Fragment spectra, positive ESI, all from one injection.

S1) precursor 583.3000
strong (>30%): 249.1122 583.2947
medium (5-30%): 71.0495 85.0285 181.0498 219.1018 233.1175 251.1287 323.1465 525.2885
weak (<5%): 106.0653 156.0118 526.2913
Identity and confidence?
Fragments with one fitting formula: 85.0285 C4H5O2+, 71.0495 C4H7O+. No formula scored well. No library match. Elutes at 128 s.

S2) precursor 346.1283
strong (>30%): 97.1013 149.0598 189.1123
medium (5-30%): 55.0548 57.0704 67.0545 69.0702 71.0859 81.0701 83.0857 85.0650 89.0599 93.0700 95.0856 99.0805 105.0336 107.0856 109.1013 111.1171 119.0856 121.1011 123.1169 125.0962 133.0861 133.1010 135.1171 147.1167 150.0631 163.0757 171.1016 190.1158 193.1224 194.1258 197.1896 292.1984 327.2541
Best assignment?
Tentative composition C18H20NO6+. Estimated probability 0.59. Elutes at 236 s.
Fragment ions: m/z 55.0548 C4H7+; m/z 57.0704 C4H9+; m/z 67.0545 C5H7+; m/z 69.0702 C5H9+; m/z 71.0859 C5H11+; m/z 81.0701 C6H9+; m/z 83.0857 C6H11+; m/z 85.0650 C5H9O+; m/z 89.0599 C4H9O2+; m/z 93.0700 C7H9+; m/z 95.0856 C7H11+; m/z 97.1013 C7H13+; m/z 99.0805 C6H11O+; m/z 105.0336 C7H5O+; m/z 107.0856 C8H11+; m/z 109.1013 C8H13+; m/z 111.1171 C8H15+; m/z 119.0856 C9H11+; m/z 121.1011 C9H13+; m/z 123.1169 C9H15+; m/z 125.0962 C8H13O+; m/z 133.0861 C6H13O3+; m/z 133.1010 C10H13+; m/z 135.1171 C10H15+; m/z 147.1167 C11H15+; m/z 149.0598 C9H9O2+; m/z 163.0757 C10H11O2+; m/z 171.1016 C9H15O3+; m/z 193.1224 C12H17O2+

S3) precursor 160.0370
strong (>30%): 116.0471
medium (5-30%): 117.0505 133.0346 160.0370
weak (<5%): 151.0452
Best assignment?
C7H7NNaO2+; most likely C7H7NO2 as [M+Na]+. No structure assigned. This scan alone may not settle the call. Estimated probability 0.87. Elutes at 18 s.
Fragment ions: m/z 116.0471 C6H7NNa+ (loss of CO2); m/z 160.0370 precursor
Structure candidates for C7H7NO2 [M+Na]+, most likely first: Trigonelline, C[n+]1cccc(C(=O)[O-])c1 0.12; 2-Pyridylacetic acid, O=C(O)Cc1ccccn1 0.09; phenylcarbamic acid, O=C(O)Nc1ccccc1 0.05; none of these 0.74

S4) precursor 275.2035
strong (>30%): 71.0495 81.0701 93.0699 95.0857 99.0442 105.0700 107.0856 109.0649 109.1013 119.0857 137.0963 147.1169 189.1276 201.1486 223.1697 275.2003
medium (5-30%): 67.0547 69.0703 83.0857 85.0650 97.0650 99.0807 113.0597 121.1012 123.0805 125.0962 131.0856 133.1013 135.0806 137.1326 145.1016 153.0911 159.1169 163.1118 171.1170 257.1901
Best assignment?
Fragments with one fitting formula: 83.0857 C6H11+, 71.0495 C4H7O+, 69.0703 C5H9+, 67.0547 C5H7+. No formula scored well. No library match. Elutes at 164 s.

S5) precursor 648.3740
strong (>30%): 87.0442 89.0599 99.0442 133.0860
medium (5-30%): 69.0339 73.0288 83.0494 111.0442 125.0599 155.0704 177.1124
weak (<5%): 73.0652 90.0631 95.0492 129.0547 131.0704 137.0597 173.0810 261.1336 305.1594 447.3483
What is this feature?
Fragments with one fitting formula: 89.0599 C4H9O2+, 87.0442 C4H7O2+, 73.0288 C3H5O2+, 69.0339 C4H5O+. Tentative formulas, best first: C35H54NO10+ (97% of fragment height). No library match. Elutes at 125 s.

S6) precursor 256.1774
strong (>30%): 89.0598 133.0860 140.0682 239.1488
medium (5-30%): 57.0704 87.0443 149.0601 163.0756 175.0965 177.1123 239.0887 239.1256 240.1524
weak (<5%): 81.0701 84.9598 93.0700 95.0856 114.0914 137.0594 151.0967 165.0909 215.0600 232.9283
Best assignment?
[M+NH4]+ of C10H22O6; best candidate, uncertain: pentaethylene glycol, OCCOCCOCCOCCOCCO. Estimated probability 0.56. Elutes at 44 s.
Fragment ions: m/z 57.0704 C4H9+; m/z 81.0701 C6H9+; m/z 87.0443 C4H7O2+; m/z 89.0598 C4H9O2+; m/z 133.0860 C6H13O3+; m/z 137.0594 C8H9O2+; m/z 151.0967 C6H15O4+; m/z 175.0965 C8H15O4+ (loss of C2H11NO2); m/z 177.1123 C8H17O4+ (loss of C2H9NO2); m/z 239.1488 C10H23O6+ (loss of NH3)
Structure candidates for C10H22O6 [M+NH4]+, most likely first: pentaethylene glycol, OCCOCCOCCOCCOCCO 0.56; none of these 0.44

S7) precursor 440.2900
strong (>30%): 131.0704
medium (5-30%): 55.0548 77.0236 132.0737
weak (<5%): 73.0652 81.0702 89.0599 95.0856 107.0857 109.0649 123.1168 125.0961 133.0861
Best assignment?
Fragments with one fitting formula: 77.0236 C2H5O3+, 55.0548 C4H7+. Tentative formulas, best first: C26H38N3O3+ (95% of fragment height). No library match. Elutes at 171 s.

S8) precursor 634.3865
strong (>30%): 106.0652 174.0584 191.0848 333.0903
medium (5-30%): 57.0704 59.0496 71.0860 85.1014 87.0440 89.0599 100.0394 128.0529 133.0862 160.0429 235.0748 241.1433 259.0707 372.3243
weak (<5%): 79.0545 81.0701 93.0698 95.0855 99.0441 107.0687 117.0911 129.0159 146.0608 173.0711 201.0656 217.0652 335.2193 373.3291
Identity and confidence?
Fragments with one fitting formula: 106.0652 C7H8N+, 100.0394 C4H6NO2+, 89.0599 C4H9O2+, 87.0440 C4H7O2+, 85.1014 C6H13+, 71.0860 C5H11+, 59.0496 C3H7O+, 57.0704 C4H9+. No formula scored well. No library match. Elutes at 312 s.

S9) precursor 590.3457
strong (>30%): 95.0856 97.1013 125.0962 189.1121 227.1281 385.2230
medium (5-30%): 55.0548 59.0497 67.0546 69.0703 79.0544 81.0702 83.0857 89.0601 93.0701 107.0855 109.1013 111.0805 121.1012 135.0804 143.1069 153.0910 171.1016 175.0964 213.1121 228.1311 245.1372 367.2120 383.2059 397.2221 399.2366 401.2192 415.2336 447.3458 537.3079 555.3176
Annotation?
Fragments with one fitting formula: 121.1012 C9H13+, 109.1013 C8H13+, 107.0855 C8H11+, 97.1013 C7H13+, 95.0856 C7H11+, 93.0701 C7H9+, 89.0601 C4H9O2+, 83.0857 C6H11+, 81.0702 C6H9+, 79.0544 C6H7+, 69.0703 C5H9+, 67.0546 C5H7+, 59.0497 C3H7O+, 55.0548 C4H7+. No formula scored well. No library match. Elutes at 226 s.

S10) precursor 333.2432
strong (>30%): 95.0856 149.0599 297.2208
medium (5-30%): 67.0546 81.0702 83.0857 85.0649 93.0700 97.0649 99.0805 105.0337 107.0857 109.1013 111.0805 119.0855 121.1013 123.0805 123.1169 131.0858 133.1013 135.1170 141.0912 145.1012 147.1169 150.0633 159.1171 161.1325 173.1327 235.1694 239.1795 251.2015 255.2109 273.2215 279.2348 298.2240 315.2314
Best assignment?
Tentative composition C21H33O3+. This scan alone may not settle the call. Estimated probability 0.89. Elutes at 173 s.
Fragment ions: m/z 67.0546 C5H7+; m/z 81.0702 C6H9+; m/z 83.0857 C6H11+; m/z 85.0649 C5H9O+; m/z 93.0700 C7H9+; m/z 95.0856 C7H11+; m/z 97.0649 C6H9O+; m/z 99.0805 C6H11O+; m/z 105.0337 C7H5O+; m/z 107.0857 C8H11+; m/z 109.1013 C8H13+; m/z 111.0805 C7H11O+; m/z 119.0855 C9H11+; m/z 121.1013 C9H13+; m/z 123.0805 C8H11O+; m/z 123.1169 C9H15+; m/z 131.0858 C10H11+; m/z 133.1013 C10H13+; m/z 135.1170 C10H15+; m/z 141.0912 C8H13O2+; m/z 145.1012 C11H13+; m/z 147.1169 C11H15+; m/z 149.0599 C9H9O2+; m/z 159.1171 C12H15+; m/z 161.1325 C12H17+; m/z 173.1327 C13H17+; m/z 235.1694 C15H23O2+ (loss of C6H10O); m/z 239.1795 C18H23+ (loss of C3H10O3); m/z 251.2015 C16H27O2+ (loss of C5H6O); m/z 255.2109 C19H27+ (loss of C2H6O3); m/z 273.2215 C19H29O+ (loss of C2H4O2); m/z 297.2208 C21H29O+ (loss of 2 H2O); m/z 315.2314 C21H31O2+ (loss of H2O)

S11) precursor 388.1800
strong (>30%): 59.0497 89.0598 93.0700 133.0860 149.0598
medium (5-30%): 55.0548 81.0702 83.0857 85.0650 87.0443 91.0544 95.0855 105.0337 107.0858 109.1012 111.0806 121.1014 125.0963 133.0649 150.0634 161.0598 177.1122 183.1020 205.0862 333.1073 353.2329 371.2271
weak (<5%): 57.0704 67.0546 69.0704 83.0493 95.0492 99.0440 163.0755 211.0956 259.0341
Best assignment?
Fragments with one fitting formula: 121.1014 C9H13+, 109.1012 C8H13+, 107.0858 C8H11+, 95.0855 C7H11+, 93.0700 C7H9+, 91.0544 C7H7+, 89.0598 C4H9O2+, 87.0443 C4H7O2+, 83.0857 C6H11+, 81.0702 C6H9+, 59.0497 C3H7O+, 55.0548 C4H7+. Tentative formulas, best first: C14H30NO11+ (89% of fragment height). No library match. Elutes at 221 s.

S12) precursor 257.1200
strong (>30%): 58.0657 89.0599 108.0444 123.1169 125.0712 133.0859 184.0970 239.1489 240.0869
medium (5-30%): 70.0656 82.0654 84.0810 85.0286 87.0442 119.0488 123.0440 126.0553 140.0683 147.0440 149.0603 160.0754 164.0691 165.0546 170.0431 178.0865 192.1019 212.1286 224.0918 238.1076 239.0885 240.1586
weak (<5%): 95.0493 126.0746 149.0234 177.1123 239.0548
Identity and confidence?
Fragments with one fitting formula: 123.1169 C9H15+, 89.0599 C4H9O2+, 87.0442 C4H7O2+, 85.0286 C4H5O2+. No formula scored well. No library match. Elutes at 27 s.

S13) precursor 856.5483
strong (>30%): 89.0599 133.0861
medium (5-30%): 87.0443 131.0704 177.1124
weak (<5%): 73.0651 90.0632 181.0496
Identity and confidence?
Tentative composition C38H82NO19+. Likely class: Organooxygen compounds. Estimated probability 0.66. Elutes at 139 s.
Fragment ions: m/z 87.0443 C4H7O2+; m/z 89.0599 C4H9O2+; m/z 131.0704 C6H11O3+; m/z 133.0861 C6H13O3+; m/z 177.1124 C8H17O4+
Structure candidates for C38H78O19 [M+NH4]+, most likely first: CCC(CO)(COCCOCCOCCOCCOCCOCCOCCOCCO)COCCOCCOCCOCCOCCOCCOCCOCCO (in silico) 0.08; OCCOCCOCCOCCOCCOCCOCCOCCOCCCCOCCOCCOCCOCCOCCOCCOCCOCCOCCO 0.04; none of these 0.88

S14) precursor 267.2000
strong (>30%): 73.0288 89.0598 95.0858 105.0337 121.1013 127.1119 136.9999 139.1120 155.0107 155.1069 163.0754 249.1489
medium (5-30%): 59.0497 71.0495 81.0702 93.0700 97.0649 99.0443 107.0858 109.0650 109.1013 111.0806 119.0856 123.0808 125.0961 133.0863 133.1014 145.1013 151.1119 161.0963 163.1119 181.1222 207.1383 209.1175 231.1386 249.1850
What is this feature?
Fragments with one fitting formula: 59.0497 C3H7O+. No formula scored well. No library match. Elutes at 177 s.

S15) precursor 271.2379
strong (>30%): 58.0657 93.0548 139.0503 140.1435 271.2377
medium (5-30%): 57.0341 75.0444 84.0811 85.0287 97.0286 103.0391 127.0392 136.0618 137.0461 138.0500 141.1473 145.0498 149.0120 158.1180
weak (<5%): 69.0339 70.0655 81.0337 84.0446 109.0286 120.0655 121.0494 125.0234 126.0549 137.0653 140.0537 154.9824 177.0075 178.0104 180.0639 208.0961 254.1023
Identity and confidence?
Tentative composition C15H31N2O2+. Estimated probability 0.61. Elutes at 22 s.
Fragment ions: m/z 57.0341 C3H5O+; m/z 58.0657 C3H8N+; m/z 69.0339 C4H5O+; m/z 70.0655 C4H8N+; m/z 75.0444 C3H7O2+; m/z 84.0811 C5H10N+; m/z 85.0287 C4H5O2+; m/z 97.0286 C5H5O2+; m/z 109.0286 C6H5O2+; m/z 140.1435 C9H18N+; m/z 158.1180 C8H16NO2+; m/z 271.2377 precursor

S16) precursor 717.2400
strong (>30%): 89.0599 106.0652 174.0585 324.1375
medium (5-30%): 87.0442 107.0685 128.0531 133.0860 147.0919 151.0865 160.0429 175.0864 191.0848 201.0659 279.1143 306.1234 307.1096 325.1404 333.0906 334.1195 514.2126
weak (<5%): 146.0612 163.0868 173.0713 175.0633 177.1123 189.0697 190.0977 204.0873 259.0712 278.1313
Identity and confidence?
Tentatively CC1(C)SC(CN(C(=O)O)C(=O)C(NC(=O)C(NC(=O)C(N)c2ccccc2)C2NC(C(=O)O)C(C)(C)S2)c2ccccc2)NC1C(=O)O or a related isomer (C32H40N6O9S2, [M+H]+). Likely class: Carboxylic acids and derivatives. Estimated probability 0.51. Elutes at 143 s.
Fragment ions: m/z 87.0442 C4H7O2+; m/z 106.0652 C7H8N+; m/z 128.0531 C6H10NS+; m/z 147.0919 C9H11N2+; m/z 151.0865 C8H11N2O+; m/z 160.0429 C6H10NO2S+; m/z 173.0713 C10H9N2O+; m/z 174.0585 C7H12NO2S+; m/z 175.0864 C10H11N2O+; m/z 279.1143 C17H15N2O2+
Structure candidates for C32H40N6O9S2 [M+H]+, most likely first: CC1(C)SC(CN(C(=O)O)C(=O)C(NC(=O)C(NC(=O)C(N)c2ccccc2)C2NC(C(=O)O)C(C)(C)S2)c2ccccc2)NC1C(=O)O 0.40; CC1(C)SC(C(NC(=O)C(NC(=O)C(NC(=O)C(N)c2ccccc2)C2NC(C(=O)O)C(C)(C)S2)c2ccccc2)C(=O)O)NC1C(=O)O 0.16; none of these 0.44

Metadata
Organism: Homo sapiens
Mass spectrometer: Q Exactive
Time: day 1
Material: feces
Method: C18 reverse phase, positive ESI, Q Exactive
Extract: ethanol-water (9:1)
Tags: SEED, untargeted metabolomics, fecal
MassIVE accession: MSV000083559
